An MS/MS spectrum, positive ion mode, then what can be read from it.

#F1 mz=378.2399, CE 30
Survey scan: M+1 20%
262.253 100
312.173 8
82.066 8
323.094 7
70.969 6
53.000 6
Ion formula probably C18H37NO5P+. Elutes at 0.7 min.

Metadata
Species: Homo sapiens
Instrument: Thermo Q Exactive Orbitrap
Study design: Untargeted lipidomics of whole blood from patients with maple syrup urine disease (MSUD), MSUD patients after liver transplantation, and healthy controls. The study asks how blood lipid profiles differ between these groups.
Material: whole blood
Extract: methanol
Method: reversed-phase C18, positive mode
Clinical group: healthy control
Run details: chromatography: Reversed phase; Phenomenex Kinetex C18 (30 x 2.1mm,1.7um)
Study: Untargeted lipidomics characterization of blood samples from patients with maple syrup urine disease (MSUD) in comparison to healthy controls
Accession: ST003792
